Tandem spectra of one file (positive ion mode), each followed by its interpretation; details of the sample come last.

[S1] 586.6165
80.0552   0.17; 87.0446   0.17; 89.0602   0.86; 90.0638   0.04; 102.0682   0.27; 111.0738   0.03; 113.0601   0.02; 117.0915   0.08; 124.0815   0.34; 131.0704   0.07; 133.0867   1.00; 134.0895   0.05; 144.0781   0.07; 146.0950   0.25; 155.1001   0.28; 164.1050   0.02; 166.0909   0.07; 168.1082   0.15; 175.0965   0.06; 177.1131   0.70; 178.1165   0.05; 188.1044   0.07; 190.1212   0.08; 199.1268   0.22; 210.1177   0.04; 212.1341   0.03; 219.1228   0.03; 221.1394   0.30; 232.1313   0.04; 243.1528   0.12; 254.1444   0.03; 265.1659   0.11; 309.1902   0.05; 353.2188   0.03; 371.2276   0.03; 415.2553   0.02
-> Fragments with one fitting formula: 117.0915 C6H13O2+, 89.0602 C4H9O2+, 87.0446 C4H7O2+. Eluted at 4.1 min.

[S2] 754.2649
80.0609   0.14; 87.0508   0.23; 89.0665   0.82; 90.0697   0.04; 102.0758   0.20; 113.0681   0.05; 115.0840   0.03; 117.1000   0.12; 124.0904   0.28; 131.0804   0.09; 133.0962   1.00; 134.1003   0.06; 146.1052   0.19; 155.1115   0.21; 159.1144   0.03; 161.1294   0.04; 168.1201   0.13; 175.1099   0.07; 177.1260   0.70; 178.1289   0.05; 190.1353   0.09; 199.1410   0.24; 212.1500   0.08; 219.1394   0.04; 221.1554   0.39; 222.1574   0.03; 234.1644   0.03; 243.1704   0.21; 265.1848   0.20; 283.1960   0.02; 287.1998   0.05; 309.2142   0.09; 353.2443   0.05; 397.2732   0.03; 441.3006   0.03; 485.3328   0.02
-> Fragments with one fitting formula: 131.0804 C5H11N2O2+. Eluted at 4.3 min.

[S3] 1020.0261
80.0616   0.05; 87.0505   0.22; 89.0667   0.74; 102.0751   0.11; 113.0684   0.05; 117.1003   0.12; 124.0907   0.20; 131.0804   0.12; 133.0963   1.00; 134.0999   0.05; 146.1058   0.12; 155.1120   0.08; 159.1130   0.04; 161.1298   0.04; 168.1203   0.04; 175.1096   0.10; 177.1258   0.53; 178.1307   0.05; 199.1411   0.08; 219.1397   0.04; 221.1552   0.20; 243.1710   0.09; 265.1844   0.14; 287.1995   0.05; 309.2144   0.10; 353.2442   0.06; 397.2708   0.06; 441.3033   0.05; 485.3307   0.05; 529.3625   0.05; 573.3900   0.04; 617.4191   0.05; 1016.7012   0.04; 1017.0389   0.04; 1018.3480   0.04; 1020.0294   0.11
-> Fragments with one fitting formula: 131.0804 C5H11N2O2+. Eluted at 4.3 min.

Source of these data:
Source: Homo sapiens
Instrument: maXis
Study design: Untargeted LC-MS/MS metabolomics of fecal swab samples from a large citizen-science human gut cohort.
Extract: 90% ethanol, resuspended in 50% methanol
Material: feces
Project: AmericanGut3K dataset
MassIVE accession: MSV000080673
